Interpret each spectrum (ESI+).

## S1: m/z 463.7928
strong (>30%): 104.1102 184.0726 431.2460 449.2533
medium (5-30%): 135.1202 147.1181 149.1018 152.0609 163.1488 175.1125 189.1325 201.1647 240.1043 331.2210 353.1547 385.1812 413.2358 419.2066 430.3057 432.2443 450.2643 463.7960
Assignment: Small ions: 163.1488 C12H19+, 147.1181 C11H15+. Retention time: 6.6 min.

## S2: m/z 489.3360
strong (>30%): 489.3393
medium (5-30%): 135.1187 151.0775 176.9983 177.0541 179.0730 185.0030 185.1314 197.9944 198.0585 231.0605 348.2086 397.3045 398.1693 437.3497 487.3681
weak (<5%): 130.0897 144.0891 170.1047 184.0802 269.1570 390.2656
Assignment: Tentative composition C24H50NaO8+. Another ion of the same compound would help confirm this. Retention time: 6.7 min.

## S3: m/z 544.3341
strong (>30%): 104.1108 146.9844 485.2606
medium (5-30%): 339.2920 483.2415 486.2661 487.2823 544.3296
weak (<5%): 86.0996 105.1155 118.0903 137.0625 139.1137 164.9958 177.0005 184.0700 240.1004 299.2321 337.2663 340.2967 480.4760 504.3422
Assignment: The ion is C26H52NNaO7P+. Retention time: 6.7 min.

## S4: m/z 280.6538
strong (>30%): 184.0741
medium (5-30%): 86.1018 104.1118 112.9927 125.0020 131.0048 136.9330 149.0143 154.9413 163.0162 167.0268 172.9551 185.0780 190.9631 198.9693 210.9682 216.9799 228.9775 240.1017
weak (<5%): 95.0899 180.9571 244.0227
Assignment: Reads as inorganic or metal-containing ion. This scan alone may not settle the call. Estimated probability 0.78. Retention time: 6.7 min.

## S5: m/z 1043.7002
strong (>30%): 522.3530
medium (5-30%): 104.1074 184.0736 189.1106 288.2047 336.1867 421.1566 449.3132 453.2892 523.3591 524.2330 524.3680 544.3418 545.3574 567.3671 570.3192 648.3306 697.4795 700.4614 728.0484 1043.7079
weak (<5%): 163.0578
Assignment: The ion is C52H105N2O14P2+. Much of the strong signal is not assigned to this ion. Retention time: 6.7 min.

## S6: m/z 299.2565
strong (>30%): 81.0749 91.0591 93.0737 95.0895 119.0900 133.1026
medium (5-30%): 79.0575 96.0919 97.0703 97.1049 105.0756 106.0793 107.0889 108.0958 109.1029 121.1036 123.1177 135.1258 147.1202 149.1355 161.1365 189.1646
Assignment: The ion is C18H35O3+. Another ion of the same compound would help confirm this. Much of the strong signal is not assigned to this ion. Retention time: 6.9 min.

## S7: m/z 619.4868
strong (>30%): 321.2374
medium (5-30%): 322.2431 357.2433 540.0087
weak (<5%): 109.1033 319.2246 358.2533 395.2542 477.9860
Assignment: Tentative composition C36H68NaO6+. This scan alone may not settle the call. Retention time: 6.9 min.

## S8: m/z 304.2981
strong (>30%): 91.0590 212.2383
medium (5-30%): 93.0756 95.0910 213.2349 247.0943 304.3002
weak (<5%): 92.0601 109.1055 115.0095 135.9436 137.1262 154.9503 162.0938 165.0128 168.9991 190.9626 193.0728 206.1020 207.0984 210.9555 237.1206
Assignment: The ion is C21H38N+. This scan alone may not settle the call. Much of the strong signal is not assigned to this ion. Retention time: 6.9 min.

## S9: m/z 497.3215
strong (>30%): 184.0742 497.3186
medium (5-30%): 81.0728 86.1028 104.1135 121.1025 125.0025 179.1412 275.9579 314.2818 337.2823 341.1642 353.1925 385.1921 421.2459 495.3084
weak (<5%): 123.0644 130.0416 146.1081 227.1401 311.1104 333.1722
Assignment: Small ions: 121.1025 C9H13+. Retention time: 7.0 min.

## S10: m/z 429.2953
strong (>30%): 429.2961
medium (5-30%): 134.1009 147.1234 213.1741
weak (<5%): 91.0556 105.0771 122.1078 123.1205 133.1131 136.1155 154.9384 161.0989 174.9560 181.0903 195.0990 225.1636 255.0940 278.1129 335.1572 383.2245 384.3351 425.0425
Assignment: The ion is C25H42NaO4+. Another ion of the same compound would help confirm this. Retention time: 7.2 min.

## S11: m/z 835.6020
strong (>30%): 429.2967 [C25H42NaO4+]
medium (5-30%): 430.3016 431.3051 447.3069
weak (<5%): 448.3065
Assignment: Tentative composition C50H84NaO8+. Class: Steroids and steroid derivatives. Estimated probability 0.69. Retention time: 7.2 min.

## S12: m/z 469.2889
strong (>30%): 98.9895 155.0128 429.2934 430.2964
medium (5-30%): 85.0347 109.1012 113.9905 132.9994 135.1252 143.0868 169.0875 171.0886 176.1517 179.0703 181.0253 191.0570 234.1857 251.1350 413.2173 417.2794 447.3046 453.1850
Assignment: Tentative composition C22H46O8P+. This scan alone may not settle the call. Retention time: 7.2 min.

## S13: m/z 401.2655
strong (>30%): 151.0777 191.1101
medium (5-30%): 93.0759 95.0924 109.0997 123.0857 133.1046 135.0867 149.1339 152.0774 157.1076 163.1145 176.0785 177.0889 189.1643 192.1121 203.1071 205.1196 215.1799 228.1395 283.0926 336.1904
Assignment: The ion is C25H37O4+. This scan alone may not settle the call. Much of the strong signal is not assigned to this ion. Retention time: 7.3 min.

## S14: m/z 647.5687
strong (>30%): 324.2877 [C20H38NO2+] 346.2682 [C26H34+•]
medium (5-30%): 347.2733 348.2792
weak (<5%): 91.0623 95.0912 123.1220 187.0099 190.9597 263.2431 307.2630 321.2323 323.1479 325.2909 327.1898 345.2396 349.2376
Assignment: Tentative composition C40H75N2O4+. This scan alone may not settle the call. Estimated probability 0.73. Retention time: 7.4 min.

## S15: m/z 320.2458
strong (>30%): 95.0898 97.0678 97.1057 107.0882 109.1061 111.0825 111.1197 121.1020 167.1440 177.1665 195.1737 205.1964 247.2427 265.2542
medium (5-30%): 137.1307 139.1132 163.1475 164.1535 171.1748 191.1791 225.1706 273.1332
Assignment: No confident match or formula. Retention time: 7.4 min.

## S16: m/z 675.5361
strong (>30%): 279.2311 [C18H31O2+]
medium (5-30%): 95.0913 163.1490 [C12H19+] 243.2090 [C13H27N2O2+] 261.2203 [C18H29O+] 262.2316 280.2372 297.2380 298.2509 311.2512 329.2695 351.2484
weak (<5%): 122.1158 123.1168 [C9H15+] 137.1334 184.0758 187.1351 244.2184 335.2291 353.1513 536.2392 655.4155
Assignment: A weak lead: SM 32:1;O2, C37H75N2O6P, [M+H]+. This scan alone may not settle the call. Estimated probability 0.57. Retention time: 7.5 min.

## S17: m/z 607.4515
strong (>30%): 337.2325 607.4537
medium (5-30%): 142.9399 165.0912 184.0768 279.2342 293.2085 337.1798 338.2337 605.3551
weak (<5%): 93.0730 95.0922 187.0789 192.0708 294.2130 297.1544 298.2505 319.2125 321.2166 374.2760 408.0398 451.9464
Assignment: Tentative composition C34H64NaO7+. This scan alone may not settle the call. Retention time: 7.6 min.

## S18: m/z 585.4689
strong (>30%): 261.2204 [C18H29O+] 279.2306 [C18H31O2+]
medium (5-30%): 81.0740 95.0901 109.1061 119.0883 123.1199 135.1205 137.1375 139.1131 [C9H15O+] 145.1020 [C11H13+] 148.1248 161.1347 162.1403 167.1390 177.1682 187.1463 253.2155 [C16H29O2+] 280.2352 281.2387 297.2408 [C18H33O3+] 561.3345
Assignment: Tentative composition C34H65O7+. Retention time: 7.6 min.

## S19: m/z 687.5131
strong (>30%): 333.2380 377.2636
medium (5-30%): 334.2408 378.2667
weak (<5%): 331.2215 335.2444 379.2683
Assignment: Tentative composition C38H75N2O4S2+. Another ion of the same compound would help confirm this. Estimated probability 0.62. Retention time: 7.7 min.

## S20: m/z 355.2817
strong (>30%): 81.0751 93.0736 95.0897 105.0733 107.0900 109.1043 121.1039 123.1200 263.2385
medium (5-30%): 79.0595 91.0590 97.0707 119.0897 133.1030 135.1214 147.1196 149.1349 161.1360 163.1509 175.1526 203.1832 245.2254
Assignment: The ion is C21H39O4+. This scan alone may not settle the call. Much of the strong signal is not assigned to this ion. Retention time: 7.8 min.

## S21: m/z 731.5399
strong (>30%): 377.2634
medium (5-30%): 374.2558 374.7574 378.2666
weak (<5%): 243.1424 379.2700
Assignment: The ion is C42H76NaO8+. This scan alone may not settle the call. Retention time: 7.8 min.

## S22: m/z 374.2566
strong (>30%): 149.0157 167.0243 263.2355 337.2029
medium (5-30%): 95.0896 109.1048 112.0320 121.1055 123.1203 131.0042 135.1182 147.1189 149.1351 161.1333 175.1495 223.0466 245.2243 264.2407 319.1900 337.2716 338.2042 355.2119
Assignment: Small ions: 161.1333 C12H17+, 135.1182 C10H15+. Retention time: 7.8 min.

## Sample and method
Organism: Mus musculus
Instrument: maXis 4G
Sample metadata: time: time point 1; treatment: phenylalanocholic, leucocholic and tyrosocholic acid gavage; material: feces; extract: methanol-water (7:3)
Dataset: Bile acids gavage experiment
Tags: bile acids, mice
Accession: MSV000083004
